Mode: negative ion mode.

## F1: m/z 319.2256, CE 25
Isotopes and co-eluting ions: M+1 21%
135.117 7 C10H15-
163.111 5 C11H15O-
168.041 5
174.954 9
179.106 41 C11H15O2-
223.017 7
230.241 6
257.225 20 C19H29- loss of CH2O3
301.215 33 C20H29O2- loss of H2O
319.226 100 C20H31O3- precursor
ID: C20H31O3-; most likely C20H32O3 as [M-H]-. No structure assigned. Confidence 0.93. Eluted at 1.8 min.

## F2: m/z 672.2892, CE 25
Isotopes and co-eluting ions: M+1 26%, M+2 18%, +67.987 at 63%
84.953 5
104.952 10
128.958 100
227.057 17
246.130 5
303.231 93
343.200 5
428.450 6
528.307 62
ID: Candidate ion formulas, none certain: C38H46N3O4S2-, score 0.31. Eluted at 1.6 min.

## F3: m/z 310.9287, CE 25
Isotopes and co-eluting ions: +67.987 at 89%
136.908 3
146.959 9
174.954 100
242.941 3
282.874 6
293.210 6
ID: Likely inorganic or metal-containing ion. Confidence 0.80. Eluted at 1.9 min.

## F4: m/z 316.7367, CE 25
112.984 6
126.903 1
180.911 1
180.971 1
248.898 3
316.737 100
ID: Likely inorganic or metal-containing ion. Confidence 0.80. Eluted at 1.9 min.

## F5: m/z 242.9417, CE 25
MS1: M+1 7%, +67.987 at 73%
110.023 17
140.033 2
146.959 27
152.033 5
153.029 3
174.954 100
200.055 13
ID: Likely inorganic or metal-containing ion. Confidence 0.80. Eluted at 1.9 min.

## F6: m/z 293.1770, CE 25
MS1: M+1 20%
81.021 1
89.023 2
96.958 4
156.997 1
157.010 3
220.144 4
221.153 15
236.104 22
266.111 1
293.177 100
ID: C14H29O4S-; most likely C14H30O4S as [M-H]-. No structure assigned. Eluted at 1.6 min.

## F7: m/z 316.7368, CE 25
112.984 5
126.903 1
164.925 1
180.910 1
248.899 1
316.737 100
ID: Likely inorganic or metal-containing ion. Confidence 0.80. Eluted at 1.4 min.

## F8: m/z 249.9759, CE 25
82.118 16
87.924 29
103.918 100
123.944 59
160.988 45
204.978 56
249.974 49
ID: Likely inorganic or metal-containing ion. Confidence 0.80. Eluted at 1.8 min.

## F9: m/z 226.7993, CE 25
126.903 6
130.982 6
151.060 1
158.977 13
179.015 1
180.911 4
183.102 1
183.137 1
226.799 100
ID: Likely inorganic or metal-containing ion. Confidence 0.80. Eluted at 1.9 min.

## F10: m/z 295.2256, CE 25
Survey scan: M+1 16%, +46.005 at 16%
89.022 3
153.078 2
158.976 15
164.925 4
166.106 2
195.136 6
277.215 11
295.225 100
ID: Composition C18H31O3-; not identified further. A better scan would help confirm this. Eluted at 1.6 min.

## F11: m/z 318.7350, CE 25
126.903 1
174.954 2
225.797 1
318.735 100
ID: Likely inorganic or metal-containing ion. A better scan would help confirm this. Confidence 0.78. Eluted at 1.9 min.

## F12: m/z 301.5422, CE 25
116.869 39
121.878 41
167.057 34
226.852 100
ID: Likely inorganic or metal-containing ion. Confidence 0.65. Eluted at 1.7 min.

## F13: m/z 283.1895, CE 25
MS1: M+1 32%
151.025 11
152.977 3
199.991 2
221.189 5 C15H25O- loss of CH2O3
239.199 25 C15H27O2- loss of CO2
265.150 3
265.178 13 C16H25O3- loss of H2O
276.764 2
283.190 100 C16H27O4- precursor
ID: C16H27O4-; most likely C16H28O4 as [M-H]-. No structure assigned. Confidence 0.89. Eluted at 1.5 min.

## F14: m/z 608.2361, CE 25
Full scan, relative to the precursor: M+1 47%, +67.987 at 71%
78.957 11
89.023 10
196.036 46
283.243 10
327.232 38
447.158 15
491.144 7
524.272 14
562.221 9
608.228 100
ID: Candidate ion formulas, none certain: C30H37F3N3O5S-, score 0.26. Eluted at 1.6 min.

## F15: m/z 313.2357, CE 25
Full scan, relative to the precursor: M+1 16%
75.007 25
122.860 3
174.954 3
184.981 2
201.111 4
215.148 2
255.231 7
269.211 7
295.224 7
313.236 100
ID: C18H33O4-; most likely C18H34O4 as [M-H]-. No structure assigned. Eluted at 1.9 min.

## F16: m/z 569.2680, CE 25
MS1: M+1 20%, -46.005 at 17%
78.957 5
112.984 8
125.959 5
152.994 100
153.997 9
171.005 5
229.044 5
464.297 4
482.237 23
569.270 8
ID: Composition C28H43NO9P-; not identified further. Class: Glycerophospholipids. What was isolated is the M+1 isotope of that ion. Confidence 0.98. Eluted at 1.4 min.

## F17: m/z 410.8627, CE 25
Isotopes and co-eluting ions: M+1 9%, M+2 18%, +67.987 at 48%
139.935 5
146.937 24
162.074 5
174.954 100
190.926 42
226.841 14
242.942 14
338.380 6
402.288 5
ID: Likely inorganic or metal-containing ion. Confidence 0.80. Eluted at 1.4 min.

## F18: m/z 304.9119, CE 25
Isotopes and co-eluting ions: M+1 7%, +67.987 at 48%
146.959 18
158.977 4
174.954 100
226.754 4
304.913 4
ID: Likely inorganic or metal-containing ion. A better scan would help confirm this. Confidence 0.78. Eluted at 1.9 min.

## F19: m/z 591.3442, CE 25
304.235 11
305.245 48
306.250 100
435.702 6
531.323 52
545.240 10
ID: Tentative composition C29H53NO9P-. What was isolated is the M+1 isotope of that ion. Eluted at 1.7 min.

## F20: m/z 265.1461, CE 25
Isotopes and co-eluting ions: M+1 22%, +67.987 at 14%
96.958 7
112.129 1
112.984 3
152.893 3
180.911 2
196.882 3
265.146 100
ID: Likely inorganic or metal-containing ion. Confidence 0.80. Eluted at 1.9 min.

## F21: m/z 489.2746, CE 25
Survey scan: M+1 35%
283.109 100 C14H20O4P-
489.278 4 C28H42O5P- precursor
ID: Tentative composition C28H42O5P-. Confidence 0.54. Eluted at 1.9 min.

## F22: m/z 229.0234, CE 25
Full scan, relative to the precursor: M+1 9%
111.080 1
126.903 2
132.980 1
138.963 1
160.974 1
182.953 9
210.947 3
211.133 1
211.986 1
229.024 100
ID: Likely inorganic or metal-containing ion. Confidence 0.80. Eluted at 1.8 min.

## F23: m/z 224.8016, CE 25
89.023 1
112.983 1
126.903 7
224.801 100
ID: Likely inorganic or metal-containing ion. A better scan would help confirm this. Confidence 0.78. Eluted at 1.9 min.

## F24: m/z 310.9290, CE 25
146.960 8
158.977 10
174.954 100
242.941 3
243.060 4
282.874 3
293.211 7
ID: Likely inorganic or metal-containing ion. Confidence 0.80. The spectrum may be mixed. Eluted at 1.5 min.

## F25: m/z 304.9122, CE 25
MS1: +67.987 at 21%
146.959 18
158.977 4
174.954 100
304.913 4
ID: Likely inorganic or metal-containing ion. A better scan would help confirm this. Confidence 0.78. Eluted at 1.5 min.

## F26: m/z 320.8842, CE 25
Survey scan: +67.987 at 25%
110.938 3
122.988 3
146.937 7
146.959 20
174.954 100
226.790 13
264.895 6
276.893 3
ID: Likely inorganic or metal-containing ion. Confidence 0.80. Eluted at 1.8 min.

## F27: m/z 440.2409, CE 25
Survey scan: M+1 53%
80.984 2
144.896 2
173.870 2
250.070 7 C12H12NO5-
262.797 2
336.234 2
352.226 2 C23H30NO2- loss of C3H4O3
380.221 16 C24H30NO3- loss of C2H4O2
440.241 100 C26H34NO5- precursor
ID: Tentative composition C26H34NO5-. A better scan would help confirm this. Confidence 0.77. Eluted at 1.7 min.

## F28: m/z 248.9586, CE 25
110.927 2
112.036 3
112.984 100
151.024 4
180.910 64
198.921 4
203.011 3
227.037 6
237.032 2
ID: Composition C10H2O6P-; not identified further. Possibly formed in the source. The spectrum may be mixed. Eluted at 1.9 min.

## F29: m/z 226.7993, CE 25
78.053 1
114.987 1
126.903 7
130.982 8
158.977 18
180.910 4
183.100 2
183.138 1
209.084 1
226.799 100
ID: Likely inorganic or metal-containing ion. Confidence 0.80. The spectrum may be mixed. Eluted at 1.5 min.

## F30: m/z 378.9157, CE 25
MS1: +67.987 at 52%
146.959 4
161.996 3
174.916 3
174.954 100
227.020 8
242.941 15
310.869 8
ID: Likely inorganic or metal-containing ion. Confidence 0.80. Eluted at 1.9 min.

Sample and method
MS platform: Thermo Q Exactive Plus Orbitrap
Sample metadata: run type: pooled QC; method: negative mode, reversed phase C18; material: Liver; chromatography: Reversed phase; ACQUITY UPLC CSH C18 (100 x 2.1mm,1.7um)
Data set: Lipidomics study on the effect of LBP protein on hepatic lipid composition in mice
